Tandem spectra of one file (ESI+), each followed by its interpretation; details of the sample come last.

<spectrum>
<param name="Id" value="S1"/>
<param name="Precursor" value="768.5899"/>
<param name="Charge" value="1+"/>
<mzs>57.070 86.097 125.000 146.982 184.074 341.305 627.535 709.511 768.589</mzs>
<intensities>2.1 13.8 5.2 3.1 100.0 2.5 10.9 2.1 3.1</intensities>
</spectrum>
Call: Best ion formula, uncertain: C44H83NO7P+. Retention time: 17.1 min.

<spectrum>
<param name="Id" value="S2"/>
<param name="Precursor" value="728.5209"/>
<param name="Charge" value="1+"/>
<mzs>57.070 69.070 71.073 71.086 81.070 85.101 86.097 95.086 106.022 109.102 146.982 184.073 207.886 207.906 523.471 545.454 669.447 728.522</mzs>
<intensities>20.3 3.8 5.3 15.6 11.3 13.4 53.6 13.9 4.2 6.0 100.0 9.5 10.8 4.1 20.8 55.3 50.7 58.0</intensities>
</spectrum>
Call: Losses from the precursor: C3H9N to 669.447. Ion C38H76NNaO8P+, likely [M+Na]+ of C38H76NO8P; structure open. Retention time: 17.4 min.

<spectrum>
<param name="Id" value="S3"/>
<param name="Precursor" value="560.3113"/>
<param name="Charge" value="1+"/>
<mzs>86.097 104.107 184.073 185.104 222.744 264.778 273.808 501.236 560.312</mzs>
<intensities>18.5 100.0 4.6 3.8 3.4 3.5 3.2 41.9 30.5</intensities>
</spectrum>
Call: Probably LPC 18:1, C26H52NO7P, as [M+K]+. Retention time: 17.5 min.

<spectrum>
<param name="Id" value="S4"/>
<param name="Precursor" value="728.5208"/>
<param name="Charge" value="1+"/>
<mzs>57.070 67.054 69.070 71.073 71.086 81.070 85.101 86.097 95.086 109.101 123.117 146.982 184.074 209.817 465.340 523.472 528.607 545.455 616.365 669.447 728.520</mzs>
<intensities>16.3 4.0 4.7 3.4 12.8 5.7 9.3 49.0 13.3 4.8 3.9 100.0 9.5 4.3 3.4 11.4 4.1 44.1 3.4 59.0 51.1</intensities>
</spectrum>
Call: Losses from the precursor: C3H9N to 669.447. Ion C38H76NNaO8P+, likely [M+Na]+ of C38H76NO8P; structure open. Retention time: 17.1 min.

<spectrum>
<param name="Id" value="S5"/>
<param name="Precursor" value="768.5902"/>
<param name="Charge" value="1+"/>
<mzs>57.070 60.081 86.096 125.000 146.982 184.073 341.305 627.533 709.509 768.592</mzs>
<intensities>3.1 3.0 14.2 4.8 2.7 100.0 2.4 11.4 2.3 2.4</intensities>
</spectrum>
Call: Best ion formula, uncertain: C44H83NO7P+. Retention time: 17.5 min.

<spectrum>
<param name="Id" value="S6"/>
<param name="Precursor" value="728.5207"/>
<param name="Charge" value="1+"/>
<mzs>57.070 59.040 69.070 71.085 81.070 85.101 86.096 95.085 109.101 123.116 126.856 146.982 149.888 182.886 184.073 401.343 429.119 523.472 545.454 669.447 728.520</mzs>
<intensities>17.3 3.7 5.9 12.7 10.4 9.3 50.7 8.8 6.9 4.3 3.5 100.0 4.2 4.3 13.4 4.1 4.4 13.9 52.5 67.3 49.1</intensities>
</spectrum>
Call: Losses from the precursor: C3H9N to 669.447. Ion C38H76NNaO8P+, likely [M+Na]+ of C38H76NO8P; structure open. Likely class: Glycerophospholipids. Retention time: 17.6 min.

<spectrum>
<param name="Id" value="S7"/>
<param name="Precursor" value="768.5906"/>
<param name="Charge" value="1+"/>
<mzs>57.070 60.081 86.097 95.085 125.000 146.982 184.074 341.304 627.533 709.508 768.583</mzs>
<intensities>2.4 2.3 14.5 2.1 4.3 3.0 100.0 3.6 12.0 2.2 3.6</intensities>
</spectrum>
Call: Best ion formula, uncertain: C44H83NO7P+. Retention time: 17.3 min.

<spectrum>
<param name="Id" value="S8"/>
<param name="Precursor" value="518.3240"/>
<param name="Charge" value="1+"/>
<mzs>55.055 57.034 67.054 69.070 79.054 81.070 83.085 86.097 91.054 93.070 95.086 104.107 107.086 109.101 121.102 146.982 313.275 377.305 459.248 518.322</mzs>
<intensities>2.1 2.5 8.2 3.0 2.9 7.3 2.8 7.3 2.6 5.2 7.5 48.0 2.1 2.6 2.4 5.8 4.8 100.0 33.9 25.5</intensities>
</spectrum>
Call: Losses from the precursor: C2H8NO4P to 377.305. Tentatively the lipid LPE 21:3 (C26H48NO7P, [M+H]+). Retention time: 17.3 min.

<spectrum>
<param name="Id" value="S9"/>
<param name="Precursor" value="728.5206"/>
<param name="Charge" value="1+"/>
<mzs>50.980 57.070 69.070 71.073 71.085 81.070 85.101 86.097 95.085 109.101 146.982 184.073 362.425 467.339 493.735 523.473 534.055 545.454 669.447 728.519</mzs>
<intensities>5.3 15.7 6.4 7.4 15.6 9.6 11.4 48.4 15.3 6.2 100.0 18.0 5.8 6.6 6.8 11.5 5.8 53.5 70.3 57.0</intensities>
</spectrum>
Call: Losses from the precursor: C3H9N to 669.447. Ion C38H76NNaO8P+, likely [M+Na]+ of C38H76NO8P; structure open. Retention time: 17.2 min.

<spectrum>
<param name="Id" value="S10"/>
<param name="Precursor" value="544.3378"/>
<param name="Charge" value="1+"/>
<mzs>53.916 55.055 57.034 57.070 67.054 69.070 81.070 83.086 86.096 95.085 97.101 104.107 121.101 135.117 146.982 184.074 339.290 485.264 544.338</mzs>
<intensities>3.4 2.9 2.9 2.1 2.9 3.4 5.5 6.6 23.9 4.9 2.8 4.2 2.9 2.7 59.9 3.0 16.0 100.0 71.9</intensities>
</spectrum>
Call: Losses from the precursor: C3H9N to 485.264. Ion C26H52NNaO7P+, likely [M+Na]+ of C26H52NO7P; structure open. Retention time: 17.4 min.

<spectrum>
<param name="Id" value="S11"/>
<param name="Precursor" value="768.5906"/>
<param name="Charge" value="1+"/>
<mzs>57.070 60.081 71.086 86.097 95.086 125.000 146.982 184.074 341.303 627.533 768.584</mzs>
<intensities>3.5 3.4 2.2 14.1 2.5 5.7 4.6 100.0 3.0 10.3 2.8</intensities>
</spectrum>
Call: Best ion formula, uncertain: C44H83NO7P+. Likely class: Glycerophospholipids. Retention time: 17.4 min.

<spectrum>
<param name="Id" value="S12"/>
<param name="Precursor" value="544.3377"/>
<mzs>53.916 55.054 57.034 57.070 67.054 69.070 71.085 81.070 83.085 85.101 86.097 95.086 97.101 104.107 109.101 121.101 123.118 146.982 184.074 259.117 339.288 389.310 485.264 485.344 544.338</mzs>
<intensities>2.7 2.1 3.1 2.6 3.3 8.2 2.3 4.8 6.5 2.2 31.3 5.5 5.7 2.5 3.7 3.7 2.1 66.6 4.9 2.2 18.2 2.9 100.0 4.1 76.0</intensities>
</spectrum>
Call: Losses from the precursor: C3H9N to 485.264. Probably LPC 18:1, C26H52NO7P, as [M+Na]+. Retention time: 17.2 min.

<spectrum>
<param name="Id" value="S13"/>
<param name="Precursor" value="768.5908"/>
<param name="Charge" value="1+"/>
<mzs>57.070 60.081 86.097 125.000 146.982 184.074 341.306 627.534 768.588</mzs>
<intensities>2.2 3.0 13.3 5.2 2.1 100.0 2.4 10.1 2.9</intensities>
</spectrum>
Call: Best ion formula, uncertain: C44H83NO7P+. Retention time: 17.2 min.

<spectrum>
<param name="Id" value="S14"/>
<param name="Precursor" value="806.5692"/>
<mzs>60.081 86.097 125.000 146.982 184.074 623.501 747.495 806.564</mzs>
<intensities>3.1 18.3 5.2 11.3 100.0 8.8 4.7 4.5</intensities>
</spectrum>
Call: Ion C46H81NO8P+, likely [M+H]+ of C46H80NO8P; structure open. Retention time: 17.3 min.

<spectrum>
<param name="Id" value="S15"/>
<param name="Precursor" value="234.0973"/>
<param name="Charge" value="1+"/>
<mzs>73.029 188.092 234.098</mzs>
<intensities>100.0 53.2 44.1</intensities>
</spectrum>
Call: Losses from the precursor: CH2O2 to 188.092. Ion C9H16NO6+, likely [M+H]+ of C9H15NO6; structure open. Retention time: 17.4 min.

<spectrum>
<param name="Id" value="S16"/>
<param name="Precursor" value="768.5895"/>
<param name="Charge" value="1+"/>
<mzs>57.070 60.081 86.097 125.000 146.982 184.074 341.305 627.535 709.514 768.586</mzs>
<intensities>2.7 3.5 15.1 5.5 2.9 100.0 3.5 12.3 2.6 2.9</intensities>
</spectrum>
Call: Best ion formula, uncertain: C44H83NO7P+. Likely class: Glycerophospholipids. Retention time: 17.2 min.

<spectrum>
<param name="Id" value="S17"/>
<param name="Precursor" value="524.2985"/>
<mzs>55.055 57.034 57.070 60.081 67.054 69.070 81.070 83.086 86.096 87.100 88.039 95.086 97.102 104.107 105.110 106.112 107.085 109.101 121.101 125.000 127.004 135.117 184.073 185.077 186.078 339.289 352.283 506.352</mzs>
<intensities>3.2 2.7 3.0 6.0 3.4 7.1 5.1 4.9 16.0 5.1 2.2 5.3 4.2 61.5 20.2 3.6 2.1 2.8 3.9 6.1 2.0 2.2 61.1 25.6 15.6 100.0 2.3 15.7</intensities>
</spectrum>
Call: Tentatively the lipid LPS 18:1 (C24H46NO9P, [M+H]+). Retention time: 17.5 min.

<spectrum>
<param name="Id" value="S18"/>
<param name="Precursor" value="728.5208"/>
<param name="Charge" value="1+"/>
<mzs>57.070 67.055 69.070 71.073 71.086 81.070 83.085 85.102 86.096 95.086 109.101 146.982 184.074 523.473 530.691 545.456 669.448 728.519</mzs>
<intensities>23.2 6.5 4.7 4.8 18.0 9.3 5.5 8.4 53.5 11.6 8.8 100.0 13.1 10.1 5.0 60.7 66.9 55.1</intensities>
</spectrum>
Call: Losses from the precursor: C3H9N to 669.448. Ion C38H76NNaO8P+, likely [M+Na]+ of C38H76NO8P; structure open. Retention time: 17.5 min.

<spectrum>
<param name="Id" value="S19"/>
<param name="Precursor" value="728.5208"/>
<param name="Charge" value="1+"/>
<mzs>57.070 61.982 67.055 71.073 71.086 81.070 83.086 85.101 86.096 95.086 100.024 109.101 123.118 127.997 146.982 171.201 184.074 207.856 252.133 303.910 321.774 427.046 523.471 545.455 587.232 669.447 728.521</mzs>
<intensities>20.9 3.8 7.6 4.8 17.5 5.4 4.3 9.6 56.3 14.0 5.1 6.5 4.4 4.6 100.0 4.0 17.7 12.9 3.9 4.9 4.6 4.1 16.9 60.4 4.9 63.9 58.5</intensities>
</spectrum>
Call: Losses from the precursor: C3H9N to 669.447. Ion C38H76NNaO8P+, likely [M+Na]+ of C38H76NO8P; structure open. Retention time: 17.3 min.

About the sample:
Acquired on: Q Exactive HF
Preparation in this study: Untargeted LC-MS on Q Exactive HF with data-dependent acquisition, reversed-phase and HILIC, positive mode.
This injection: run type: pooled QC; method: reversed-phase LC, positive mode, DDA
Project: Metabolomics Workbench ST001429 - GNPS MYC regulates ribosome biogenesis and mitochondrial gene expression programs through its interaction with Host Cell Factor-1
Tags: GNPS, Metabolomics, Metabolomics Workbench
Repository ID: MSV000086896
